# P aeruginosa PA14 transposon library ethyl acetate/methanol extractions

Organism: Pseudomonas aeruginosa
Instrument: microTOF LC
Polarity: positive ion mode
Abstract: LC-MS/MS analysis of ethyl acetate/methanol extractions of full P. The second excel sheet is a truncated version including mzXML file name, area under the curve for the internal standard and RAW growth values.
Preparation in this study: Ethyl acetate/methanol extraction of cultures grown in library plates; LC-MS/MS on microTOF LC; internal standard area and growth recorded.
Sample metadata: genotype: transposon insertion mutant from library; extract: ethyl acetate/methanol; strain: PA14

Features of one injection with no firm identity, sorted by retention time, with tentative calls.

{"spectrum_id": "S1", "parent_mz": 473.2787, "rt_seconds": 166, "ions": [[120.083, 12], [136.075, 12, "C8H10NO+"], [200.106, 12], [200.169, 9], [217.135, 42, "C13H17N2O+"], [227.118, 8, "C14H15N2O+"], [229.154, 100, "C11H21N2O3+"], [230.159, 20], [244.170, 9, "C16H22NO+"], [245.130, 22], [263.130, 9, "C15H19O4+"], [299.095, 8, "C17H15O5+ (C8H22N4 lost)"], [314.151, 11], [387.072, 10], [400.696, 11], [416.700, 9], [453.114, 9], [467.142, 10]]}
Interpretation: Likely formula C25H36N4O5 ([M+H]+, ion C25H37N4O5+). Class: Polypeptides. A better scan would help confirm this.
Structure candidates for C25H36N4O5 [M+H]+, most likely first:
  15% CCC(C)C(NC(=O)C1CCCN1C(=O)C(Cc1ccccc1)NC(=O)C1CCCN1)C(=O)O (in silico)
  3% CC(C)CC(NC(=O)C1CCCN1C(=O)C(Cc1ccccc1)NC(=O)C1CCCN1)C(=O)O (in silico)
  82% none of these

{"spectrum_id": "S2", "parent_mz": 439.2927, "rt_seconds": 168, "ions": [[70.066, 13, "C4H8N+"], [86.100, 10], [116.073, 8], [167.152, 9], [183.150, 38, "C10H19N2O+"], [195.097, 6, "C6H15N2O5+"], [198.172, 7], [211.141, 36, "C6H19N4O4+"], [213.125, 6, "C10H17N2O3+"], [226.158, 6, "C16H20N+"], [229.154, 72, "C11H21N2O3+"], [245.876, 6], [267.125, 9, "C14H19O5+ (C8H20N4 lost)"], [272.139, 6], [326.207, 100, "C16H28N3O4+ (C6H11NO lost)"], [327.227, 8, "C17H31N2O4+ (C5H8N2O lost)"], [368.147, 6], [423.834, 7]]}
Interpretation: Tentative composition C22H39N4O5+.
Structure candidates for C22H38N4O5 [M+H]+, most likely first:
  6% CC(C)CC(N)C(=O)N1CCCC1C(=O)N1CCCC1C(=O)NC(CC(C)C)C(=O)O
  4% CCC(C)C(N)C(=O)N1CCCC1C(=O)N1CCCC1C(=O)NC(C(=O)O)C(C)CC (in silico)
  3% CCC(C)C(NC(=O)C1CCCN1C(=O)C1CCCN1C(=O)C(N)CC(C)C)C(=O)O (in silico)
  87% none of these

{"spectrum_id": "S3", "parent_mz": 204.1039, "rt_seconds": 168, "ions": [[84.964, 8], [129.060, 8], [131.073, 6], [133.051, 8], [143.994, 9], [158.064, 10], [159.069, 100], [160.071, 8], [161.078, 9], [162.056, 20, "C9H8NO2+ (C3H6 lost)"], [168.085, 6], [170.066, 9], [172.072, 13], [173.083, 14], [175.064, 11], [184.075, 6], [202.127, 19], [204.101, 10, "C12H14NO2+ (precursor)"]]}
Interpretation: Likely formula C12H13NO2 ([M+H]+, ion C12H14NO2+). A better scan would help confirm this.
Structure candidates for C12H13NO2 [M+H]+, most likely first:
  37% 1-hydroxy-2-propylquinolin-4-one, CCCc1cc(=O)c2ccccc2n1O
  63% none of these

{"spectrum_id": "S4", "parent_mz": 202.1238, "rt_seconds": 170, "ions": [[120.046, 7, "C7H6NO+ (C6H10 lost)"], [132.089, 4], [133.986, 8], [141.959, 5], [142.978, 9], [145.051, 6], [145.958, 5], [146.059, 7, "C9H8NO+ (C4H8 lost)"], [158.058, 5, "C10H8NO+ (C3H8 lost)"], [159.068, 100], [160.077, 33, "C10H10NO+ (C3H6 lost)"], [172.075, 7, "C11H10NO+ (C2H6 lost)"], [176.992, 4], [177.986, 6], [180.067, 6], [186.091, 5, "C12H12NO+ (CH4 lost)"], [202.122, 74, "C13H16NO+ (precursor)"]]}
Interpretation: [M+H]+ of C13H15NO; best candidate, uncertain: 2-butyl-1H-quinolin-4-one, CCCCc1cc(=O)c2ccccc2[nH]1. Class: Quinolines and derivatives.
Structure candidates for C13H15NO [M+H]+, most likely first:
  62% 2-butyl-1H-quinolin-4-one, CCCCc1cc(=O)c2ccccc2[nH]1
  6% 2-(2-methylpropyl)-1H-quinolin-4-one, CC(C)Cc1cc(=O)c2ccccc2[nH]1
  3% 3-butyl-1H-quinolin-4-one, CCCCc1c[nH]c2ccccc2c1=O
  29% none of these

{"spectrum_id": "S5", "parent_mz": 225.0690, "rt_seconds": 176, "ions": [[102.972, 7], [126.036, 8], [137.140, 7], [138.960, 6], [156.939, 6], [159.062, 10], [161.070, 7], [171.007, 7], [174.980, 12], [179.062, 100, "C12H7N2+ (CH2O2 lost)"], [180.061, 16], [181.076, 21, "C12H9N2+ (CO2 lost)"], [190.038, 6], [198.082, 9], [200.016, 8], [206.990, 7], [207.061, 25], [208.055, 11]]}
Interpretation: [M+H]+ of C13H8N2O2; probably phenazine-1-carboxylic acid, O=C(O)c1cccc2nc3ccccc3nc12 or a near isomer. A better scan would help confirm this.
Structure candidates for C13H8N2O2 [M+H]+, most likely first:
  35% phenazine-1-carboxylic acid, O=C(O)c1cccc2nc3ccccc3nc12
  65% none of these

{"spectrum_id": "S6", "parent_mz": 790.4175, "rt_seconds": 178, "ions": [[120.082, 10, "C8H10N+"], [127.083, 6], [136.076, 11, "C8H10NO+"], [155.084, 14, "C12H11+"], [218.140, 6], [229.154, 53, "C11H21N2O3+"], [230.152, 6], [233.126, 12], [245.128, 10, "C14H17N2O2+"], [252.131, 7], [261.129, 16], [286.176, 22], [383.229, 100], [384.228, 21], [530.299, 12], [531.315, 6], [627.347, 7], [790.413, 24, "C41H56N7O9+ (precursor)"]]}
Interpretation: Tentatively CCC(C)C(NC(=O)C1CCCN1C(=O)CNC(=O)C1CCCN1C(=O)C(Cc1ccccc1)NC(=O)C1CCCN1C(=O)C(N)Cc1ccc(O)cc1)C(=O)O or a related isomer (C41H55N7O9, [M+H]+).
Structure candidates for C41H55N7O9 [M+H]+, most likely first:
  67% CCC(C)C(NC(=O)C1CCCN1C(=O)CNC(=O)C1CCCN1C(=O)C(Cc1ccccc1)NC(=O)C1CCCN1C(=O)C(N)Cc1ccc(O)cc1)C(=O)O
  33% none of these

{"spectrum_id": "S7", "parent_mz": 552.3776, "rt_seconds": 179, "ions": [[86.096, 10, "C5H12N+"], [154.092, 6], [183.150, 32, "C10H19N2O+"], [185.070, 6, "C11H9N2O+"], [211.145, 34, "C11H19N2O2+"], [212.153, 7], [217.124, 9, "C14H17O2+"], [229.155, 100, "C11H21N2O3+"], [230.160, 14], [306.224, 9, "C15H32NO5+"], [324.226, 24], [324.400, 6], [342.246, 8, "C22H32NO2+"], [368.146, 6], [373.670, 6], [392.836, 6], [454.458, 7], [506.770, 8]]}
Interpretation: Likely formula C28H49N5O6 ([M+H]+, ion C28H50N5O6+).
Structure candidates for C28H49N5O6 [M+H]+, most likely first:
  15% CC(C)CC(N)C(=O)N1CCCC1C(=O)NC(CC(C)C)C(=O)N1CCCC1C(=O)NC(CC(C)C)C(=O)O
  3% CCC(C)C(N)C(=O)N1CCCC1C(=O)NC(C(=O)N1CCCC1C(=O)NC(C(=O)O)C(C)CC)C(C)CC (in silico)
  82% none of these

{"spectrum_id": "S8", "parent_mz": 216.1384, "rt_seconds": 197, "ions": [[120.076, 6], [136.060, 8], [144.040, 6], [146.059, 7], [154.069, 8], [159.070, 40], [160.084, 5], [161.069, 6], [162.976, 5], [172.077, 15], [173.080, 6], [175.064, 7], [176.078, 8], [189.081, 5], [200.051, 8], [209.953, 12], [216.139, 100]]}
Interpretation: Likely formula C14H17NO ([M+H]+, ion C14H18NO+).
